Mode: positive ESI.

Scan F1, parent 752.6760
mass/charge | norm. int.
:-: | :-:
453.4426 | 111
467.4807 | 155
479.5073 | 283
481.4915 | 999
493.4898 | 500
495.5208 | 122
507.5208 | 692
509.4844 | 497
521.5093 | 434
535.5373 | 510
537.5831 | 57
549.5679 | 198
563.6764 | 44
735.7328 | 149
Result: Ion formula C46H90NO6+; adduct and structure open. This scan alone may not settle the call. RT 26.5 min.

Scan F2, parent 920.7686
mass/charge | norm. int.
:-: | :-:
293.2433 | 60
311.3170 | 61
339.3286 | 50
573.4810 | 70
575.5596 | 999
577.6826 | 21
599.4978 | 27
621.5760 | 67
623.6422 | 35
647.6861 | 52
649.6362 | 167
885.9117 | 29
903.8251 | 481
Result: Tentative composition C59H102NO6+. RT 27.2 min.

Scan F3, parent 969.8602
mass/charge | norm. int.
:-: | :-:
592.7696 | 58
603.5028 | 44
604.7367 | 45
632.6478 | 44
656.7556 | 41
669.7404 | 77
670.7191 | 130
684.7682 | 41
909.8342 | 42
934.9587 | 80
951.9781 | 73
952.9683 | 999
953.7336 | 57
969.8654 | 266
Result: Tentative composition C61H113N2O6+. Another ion of the same compound would help confirm this. Much of the strong signal is not assigned to this ion. RT 28.9 min.

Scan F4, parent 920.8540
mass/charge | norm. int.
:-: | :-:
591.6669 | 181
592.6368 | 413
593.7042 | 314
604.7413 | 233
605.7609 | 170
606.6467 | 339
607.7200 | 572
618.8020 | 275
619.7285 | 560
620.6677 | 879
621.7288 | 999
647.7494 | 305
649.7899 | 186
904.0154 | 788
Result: Tentative composition C58H112NO6+. The selected precursor is its M+2 isotope peak. RT 29.3 min.

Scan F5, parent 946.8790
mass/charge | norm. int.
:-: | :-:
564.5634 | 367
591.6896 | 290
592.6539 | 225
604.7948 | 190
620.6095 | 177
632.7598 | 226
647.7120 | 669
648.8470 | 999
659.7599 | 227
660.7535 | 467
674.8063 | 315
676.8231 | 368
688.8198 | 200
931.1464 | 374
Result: Tentative composition C60H116NO6+. RT 29.9 min.

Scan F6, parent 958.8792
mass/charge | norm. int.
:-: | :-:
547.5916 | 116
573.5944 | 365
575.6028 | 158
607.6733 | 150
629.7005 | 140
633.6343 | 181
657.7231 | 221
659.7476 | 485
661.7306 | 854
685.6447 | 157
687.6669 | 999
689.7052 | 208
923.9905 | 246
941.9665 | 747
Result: Ion formula C61H116NO6+; adduct and structure open. RT 30.0 min.

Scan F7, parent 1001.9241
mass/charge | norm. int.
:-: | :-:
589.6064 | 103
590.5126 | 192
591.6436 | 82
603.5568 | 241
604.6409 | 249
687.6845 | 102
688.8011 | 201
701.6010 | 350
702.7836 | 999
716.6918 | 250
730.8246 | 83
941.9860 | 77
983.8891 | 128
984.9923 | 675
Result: Tentative composition C63H121N2O6+. Another ion of the same compound would help confirm this. Estimated probability 0.56. RT 30.8 min.
Fragment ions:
- 590.5126 = C37H68NO4+
- 591.6436 = C41H83O+
- 603.5568 = C36H75O6+
- 604.6409 = C41H82NO+
- 702.7836 = C49H100N+
- 716.6918 = C47H90NO3+
- 983.8891 = C63H117NO6+•

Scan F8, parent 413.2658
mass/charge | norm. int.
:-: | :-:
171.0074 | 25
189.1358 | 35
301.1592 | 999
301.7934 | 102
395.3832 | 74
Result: Tentative composition C24H38NaO4+. Another ion of the same compound would help confirm this. Much of the strong signal is not assigned to this ion. RT 31.3 min.

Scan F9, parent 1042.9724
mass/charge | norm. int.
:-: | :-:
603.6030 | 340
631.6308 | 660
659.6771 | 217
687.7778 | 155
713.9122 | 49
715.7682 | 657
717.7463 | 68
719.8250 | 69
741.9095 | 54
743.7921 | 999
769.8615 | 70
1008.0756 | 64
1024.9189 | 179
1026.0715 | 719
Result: Tentative composition C67H128NO6+. RT 32.3 min.

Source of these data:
Organism or sample type: Homo sapiens
Instrument: LTQ Orbitrap Velos
Study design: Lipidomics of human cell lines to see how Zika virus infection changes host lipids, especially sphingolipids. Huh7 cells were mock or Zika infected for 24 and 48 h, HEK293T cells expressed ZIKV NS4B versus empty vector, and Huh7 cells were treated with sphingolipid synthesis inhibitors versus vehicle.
Strain: Huh7 cell line
Material: cultured cells (lipid extract)
Time: 72 h
Dose: 30 uM
Method: positive ion mode lipidomics, LC-MS/MS
Dataset: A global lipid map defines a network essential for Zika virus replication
